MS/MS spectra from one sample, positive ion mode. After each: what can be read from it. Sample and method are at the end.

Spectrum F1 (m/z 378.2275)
Intense [>50%]: m/z 57.0704 [C4H9+] / 60.0448 / 137.0962 [C9H13O+] / 154.1227 [C9H16NO+] / 196.1331 [C11H18NO2+] / 303.1890 / 378.2316 [C21H32NO5+ precursor]
Moderate [15-50%]: m/z 119.0856 [C9H11+] / 136.1121 / 294.1858 [C20H24NO+]
Assignment: Ion formula C21H32NO5+; adduct and structure open. This scan alone may not settle the call. Observed at 3.7 min.

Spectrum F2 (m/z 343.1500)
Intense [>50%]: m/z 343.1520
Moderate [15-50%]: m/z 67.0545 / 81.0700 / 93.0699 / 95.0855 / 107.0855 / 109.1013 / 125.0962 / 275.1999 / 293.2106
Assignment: Fragments with one fitting formula: 109.1013 C8H13+, 107.0855 C8H11+, 95.0855 C7H11+, 93.0699 C7H9+, 81.0700 C6H9+, 67.0545 C5H7+. Formula candidates: C15H23N2O7+ (89% of fragment height). Observed at 3.6 min.

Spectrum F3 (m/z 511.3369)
Intense [>50%]: m/z 493.3300 [C30H46NaO4+]
Moderate [15-50%]: m/z 69.0702 [C5H9+] / 83.0857 [C6H11+] / 93.0700 [C7H9+] / 95.0856 [C7H11+] / 107.0856 [C8H11+] / 109.1012 [C8H13+] / 121.0650 [C8H9O+] / 135.0804 [C9H11O+] / 177.1276 [C12H17O+]
Assignment: Tentative composition C30H48NaO5+. Observed at 4.7 min.
Candidates for C30H48O5 [M+Na]+, with the chance of each: alisol F, CC1CC(C(O)C(C)(C)O)OC2CC3(C)C(=C12)CC(O)C1C2(C)CCC(=O)C(C)(C)C2CCC13C: 14%; not listed: 86%

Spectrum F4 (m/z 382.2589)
Intense [>50%]: m/z 59.0608 / 67.0546 [C5H7+] / 79.0544 [C6H7+] / 81.0700 [C6H9+] / 93.0699 [C7H9+] / 95.0855 [C7H11+] / 107.0856 [C8H11+] / 135.0805 [C9H11O+] / 137.0961 [C9H13O+] / 139.1118 [C9H15O+]
Assignment: C21H36NO5+; most likely C21H32O5 as [M+NH4]+. No structure assigned. Observed at 4.6 min.

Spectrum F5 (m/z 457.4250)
Intense [>50%]: m/z 81.0700 [C6H9+] / 95.0855 [C7H11+] / 109.1012 [C8H13+]
Moderate [15-50%]: m/z 67.0546 [C5H7+] / 69.0702 [C5H9+] / 73.0287 [C3H5O2+] / 83.0857 [C6H11+] / 97.1012 [C7H13+] / 121.1011 [C9H13+] / 403.3951 [C28H51O+]
Assignment: C28H57O4+; most likely C28H56O4 as [M+H]+. No structure assigned. Observed at 5.7 min.
Candidates for C28H56O4 [M+H]+, with the chance of each: 2-[1,2,2-tris(2-hydroxyethyl)cycloicosyl]ethanol, OCCC1(CCO)CCCCCCCCCCCCCCCCCCC1(CCO)CCO: 19%; [1,2,2-tris(hydroxymethyl)cyclotetracosyl]methanol, OCC1(CO)CCCCCCCCCCCCCCCCCCCCCCC1(CO)CO: 4%; not listed: 77%

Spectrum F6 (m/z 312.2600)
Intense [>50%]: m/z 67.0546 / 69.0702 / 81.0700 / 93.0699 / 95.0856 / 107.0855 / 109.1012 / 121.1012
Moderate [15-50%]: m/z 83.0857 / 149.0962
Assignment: Tentative composition C19H35O3+. The selected precursor is its M+1 isotope peak. Observed at 4.4 min.

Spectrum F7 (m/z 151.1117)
Intense [>50%]: m/z 87.0042 / 107.0855 [C8H11+] / 133.1012 [C10H13+] / 151.1118 [C10H15O+ precursor]
Moderate [15-50%]: m/z 67.0546 [C5H7+] / 81.0701 [C6H9+] / 88.0043 / 93.0700 [C7H9+] / 105.0700 [C8H9+] / 109.1013 [C8H13+]
Assignment: Ion formula C10H15O+; adduct and structure open. Observed at 4.9 min.

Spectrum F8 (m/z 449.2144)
Intense [>50%]: m/z 373.1988 / 417.1885 [C21H30NaO7+]
Faint [<15%]: m/z 67.0546 [C5H7+] / 81.0701 [C6H9+] / 93.0700 [C7H9+] / 95.0855 [C7H11+] / 109.1013 [C8H13+] / 140.0683 / 374.2025 / 418.1924
Assignment: Tentative composition C22H34NaO8+. Observed at 3.3 min.

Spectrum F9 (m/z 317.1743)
Intense [>50%]: m/z 67.0546 [C5H7+] / 69.0702 [C5H9+] / 81.0700 [C6H9+] / 93.0699 [C7H9+] / 95.0855 [C7H11+] / 109.1012 [C8H13+] / 135.0805 [C9H11O+] / 229.1225 [C15H17O2+] / 285.1479 [C18H21O3+] / 317.1740 [C19H25O4+ precursor]
Assignment: C19H25O4+; most likely C19H24O4 as [M+H]+. No structure assigned. Observed at 3.8 min.
Candidates for C19H24O4 [M+H]+, with the chance of each: C#CCC1=C(C)C(O)(C=CC(C)=CC(=O)OC)C(C)(C)CC1=O: 7%; COC(=O)c1ccc(C2OC(C)(C)C3CC(=O)C(C)C2C3)cc1: 4%; not listed: 89%

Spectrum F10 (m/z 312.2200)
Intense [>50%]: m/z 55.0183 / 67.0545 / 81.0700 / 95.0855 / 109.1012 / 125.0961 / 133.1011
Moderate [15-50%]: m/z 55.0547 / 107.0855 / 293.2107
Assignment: Fragments with one fitting formula: 133.1011 C10H13+, 109.1012 C8H13+, 107.0855 C8H11+, 95.0855 C7H11+, 81.0700 C6H9+, 67.0545 C5H7+, 55.0547 C4H7+, 55.0183 C3H3O+. Observed at 4.4 min.

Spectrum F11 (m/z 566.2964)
Intense [>50%]: m/z 67.0546 [C5H7+] / 79.0545 [C6H7+] / 81.0701 [C6H9+] / 93.0699 [C7H9+] / 107.0491 [C7H7O+] / 109.1013 [C8H13+] / 135.0441 [C8H7O2+] / 227.0914 [C11H15O5+]
Moderate [15-50%]: m/z 91.0543 [C7H7+] / 95.0856 [C7H11+]
Assignment: Tentative composition C29H44NO10+. Observed at 3.5 min.

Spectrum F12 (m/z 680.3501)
Intense [>50%]: m/z 69.0338 [C4H5O+] / 155.0705 [C8H11O3+]
Moderate [15-50%]: m/z 67.0545 [C5H7+] / 79.0544 [C6H7+] / 81.0700 [C6H9+] / 91.0542 [C7H7+] / 93.0699 [C7H9+] / 95.0855 [C7H11+] / 109.0647 [C7H9O+] / 367.2463 [C21H35O5+]
Assignment: C31H54NO15+; most likely C31H50O15 as [M+NH4]+. No structure assigned. Likely class: Carboxylic acids and derivatives. This scan alone may not settle the call. Observed at 3.9 min.
Candidates for C31H50O15 [M+NH4]+, with the chance of each: CCOC(=O)CC(C)OC(=O)CC(C)OC(=O)CC(C)OC(=O)CC(C)OC(=O)CC(C)OC(=O)CC(C)OC(=O)CC(C)OC (in silico): 10%; CC(O)CC(=O)OC(C)CC(=O)OC(C)CC(=O)OC(C)CC(=O)OC(C)CC(=O)OC(C)CC(=O)OC(C)CC(=O)OC(C)C (in silico): 8%; not listed: 82%

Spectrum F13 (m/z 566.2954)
Intense [>50%]: m/z 67.0546 [C5H7+] / 79.0544 [C6H7+] / 81.0700 [C6H9+] / 93.0700 [C7H9+] / 95.0856 [C7H11+] / 107.0491 [C7H7O+] / 135.0439 [C8H7O2+] / 227.0909 [C11H15O5+]
Moderate [15-50%]: m/z 91.0543 [C7H7+] / 109.1013 [C8H13+]
Assignment: Tentative composition C29H44NO10+. Observed at 4.0 min.

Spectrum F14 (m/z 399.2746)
Intense [>50%]: m/z 67.0546 [C5H7+] / 109.1012 [C8H13+] / 173.1174 [C9H17O3+] / 229.1434 [C12H21O4+]
Moderate [15-50%]: m/z 69.0702 [C5H9+] / 71.0858 [C5H11+] / 81.0701 [C6H9+] / 125.0961 [C8H13O+] / 139.1117 [C9H15O+] / 171.1380 [C10H19O2+]
Assignment: C22H39O6+; most likely C22H38O6 as [M+H]+. No structure assigned. Observed at 3.5 min.

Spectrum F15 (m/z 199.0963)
Intense [>50%]: m/z 79.0544 [C6H7+] / 111.0805 [C7H11O+]
Moderate [15-50%]: m/z 74.0966 / 81.0700 [C6H9+] / 93.0700 [C7H9+] / 107.0491 [C7H7O+] / 135.0441 [C8H7O2+] / 139.0754 [C8H11O2+] / 167.0703 [C9H11O3+]
Faint [<15%]: m/z 121.0646 [C8H9O+]
Assignment: C10H15O4+; most likely C10H14O4 as [M+H]+. No structure assigned. Observed at 4.2 min.

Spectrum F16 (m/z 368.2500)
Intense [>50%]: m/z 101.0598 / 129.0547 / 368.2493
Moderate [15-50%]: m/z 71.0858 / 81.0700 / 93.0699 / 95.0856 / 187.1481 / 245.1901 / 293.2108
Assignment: Fragments with one fitting formula: 95.0856 C7H11+, 93.0699 C7H9+, 81.0700 C6H9+, 71.0858 C5H11+. Observed at 3.8 min.

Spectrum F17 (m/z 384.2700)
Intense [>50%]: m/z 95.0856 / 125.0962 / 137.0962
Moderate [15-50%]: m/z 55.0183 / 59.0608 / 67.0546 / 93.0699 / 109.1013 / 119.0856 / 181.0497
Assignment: Fragments with one fitting formula: 119.0856 C9H11+, 109.1013 C8H13+, 95.0856 C7H11+, 93.0699 C7H9+, 67.0546 C5H7+, 59.0608 C2H7N2+, 55.0183 C3H3O+. Observed at 4.8 min.

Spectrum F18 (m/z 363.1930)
Intense [>50%]: m/z 57.0704 [C4H9+] / 89.0598
Moderate [15-50%]: m/z 71.0857 [C5H11+] / 83.0856 [C6H11+] / 95.0855 [C7H11+] / 109.1012 [C8H13+] / 133.0857 / 149.0237 / 195.1217 / 363.1980
Assignment: Tentative composition C19H32KO4+. Another ion of the same compound would help confirm this. Observed at 4.9 min.

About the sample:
Source given for the study: environmental samples
Acquired on: Q Exactive
Study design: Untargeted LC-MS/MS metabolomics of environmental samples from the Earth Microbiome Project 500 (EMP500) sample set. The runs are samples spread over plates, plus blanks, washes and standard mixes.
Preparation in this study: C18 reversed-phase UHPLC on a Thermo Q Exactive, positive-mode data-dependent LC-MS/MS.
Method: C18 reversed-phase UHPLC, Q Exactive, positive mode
Study: EMP 500 Metabolomics
Keywords: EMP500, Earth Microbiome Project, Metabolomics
